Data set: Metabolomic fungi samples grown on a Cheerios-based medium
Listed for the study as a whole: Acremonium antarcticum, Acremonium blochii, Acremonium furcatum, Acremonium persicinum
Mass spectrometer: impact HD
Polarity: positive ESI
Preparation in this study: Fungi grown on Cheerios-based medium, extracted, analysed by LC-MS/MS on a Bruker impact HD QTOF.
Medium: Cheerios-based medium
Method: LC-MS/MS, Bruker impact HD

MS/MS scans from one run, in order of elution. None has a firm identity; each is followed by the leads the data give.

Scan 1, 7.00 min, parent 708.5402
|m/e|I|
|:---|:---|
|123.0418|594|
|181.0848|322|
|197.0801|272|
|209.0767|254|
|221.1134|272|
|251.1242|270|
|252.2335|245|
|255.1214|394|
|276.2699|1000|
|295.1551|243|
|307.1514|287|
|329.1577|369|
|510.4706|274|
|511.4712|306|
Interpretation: Composition C41H74NO8+; not identified further. Another ion of the same compound would help confirm this.

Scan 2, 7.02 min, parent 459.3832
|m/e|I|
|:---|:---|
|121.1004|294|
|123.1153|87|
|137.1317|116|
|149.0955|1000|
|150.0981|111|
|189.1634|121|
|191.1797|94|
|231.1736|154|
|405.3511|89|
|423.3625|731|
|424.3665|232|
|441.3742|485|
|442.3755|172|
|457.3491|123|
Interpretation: Ion C30H51O3+, likely [M+H]+ of C30H50O3; structure open.

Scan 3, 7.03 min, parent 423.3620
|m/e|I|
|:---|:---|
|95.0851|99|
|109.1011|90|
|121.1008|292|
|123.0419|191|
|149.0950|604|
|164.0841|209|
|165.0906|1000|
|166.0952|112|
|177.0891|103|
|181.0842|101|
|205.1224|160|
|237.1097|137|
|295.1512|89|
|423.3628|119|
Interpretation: Tentative composition C30H47O+. Another ion of the same compound would help confirm this. Much of the strong signal is not assigned to this ion.

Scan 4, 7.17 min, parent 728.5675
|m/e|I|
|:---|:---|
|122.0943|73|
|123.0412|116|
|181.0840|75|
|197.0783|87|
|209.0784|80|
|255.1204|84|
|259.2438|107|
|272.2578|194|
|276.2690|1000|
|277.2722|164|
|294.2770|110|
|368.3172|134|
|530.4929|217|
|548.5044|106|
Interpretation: Composition C41H78NO9+; not identified further.

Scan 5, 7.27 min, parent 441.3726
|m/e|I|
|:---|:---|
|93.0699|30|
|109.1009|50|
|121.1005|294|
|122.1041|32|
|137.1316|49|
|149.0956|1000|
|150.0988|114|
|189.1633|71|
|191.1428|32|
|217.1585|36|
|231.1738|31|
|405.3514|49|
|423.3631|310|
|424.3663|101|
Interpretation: Ion C30H49O2+, likely [M+H]+ of C30H48O2; structure open. Class: Prenol lipids. Confidence 0.85.
Peaks:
  109.1009: C8H13+
  121.1005: C9H13+
  137.1316: C10H17+
  149.0956: C10H13O+
  189.1633: C14H21+
  405.3514: C30H45+ loss of 2 H2O

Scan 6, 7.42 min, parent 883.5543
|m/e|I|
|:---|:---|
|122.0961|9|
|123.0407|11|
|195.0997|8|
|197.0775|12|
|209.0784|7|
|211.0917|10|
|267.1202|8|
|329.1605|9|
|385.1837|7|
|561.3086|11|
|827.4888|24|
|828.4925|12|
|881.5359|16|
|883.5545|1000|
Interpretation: Precursor loses C4H8 to 827.4888. By mass alone: 122.0961 C8H12N+.

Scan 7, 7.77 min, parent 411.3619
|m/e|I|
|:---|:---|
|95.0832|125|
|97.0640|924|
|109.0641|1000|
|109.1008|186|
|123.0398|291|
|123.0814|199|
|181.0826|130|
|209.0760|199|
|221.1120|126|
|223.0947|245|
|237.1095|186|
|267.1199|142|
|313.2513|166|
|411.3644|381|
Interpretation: Tentative composition C29H47O+. Class: Steroids and steroid derivatives. Confidence 0.81.
Possible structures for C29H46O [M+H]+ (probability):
  Stigmasta-4,22-dien-3-one, CCC(C=CC(C)C1CCC2C3CCC4=CC(=O)CCC4(C)C3CCC12C)C(C)C (14%)
  CC=C(CCC(C)C1CCC2C3CCC4=CC(=O)CCC4(C)C3CCC12C)C(C)C (11%)
  CCC(=CCC(C)C)C(C)C1CCC2C3CCC4=CC(=O)CCC4(C)C3CCC12C (6%)
  C=C(CCC(C)C1CCC2C3CCC4=CC(=O)CCC4(C)C3CCC12C)C(C)(C)C (5%)
  C=C(CCC(C)C1CCC2C3CCC4=CC(=O)CCC4(C)C3CCC12C)C(C)CC (4%)
  none of these (60%)
Peaks:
  97.0640: C6H9O+
  109.0641: C7H9O+
  109.1008: C8H13+
  313.2513: C22H33O+ loss of C7H14
  411.3644: C29H47O+ precursor

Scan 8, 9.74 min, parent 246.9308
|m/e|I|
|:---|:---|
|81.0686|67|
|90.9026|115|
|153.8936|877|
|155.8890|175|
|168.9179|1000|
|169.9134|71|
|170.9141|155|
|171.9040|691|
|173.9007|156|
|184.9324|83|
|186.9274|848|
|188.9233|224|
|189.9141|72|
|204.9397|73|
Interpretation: Reads as inorganic or metal-containing ion. Confidence 0.80.
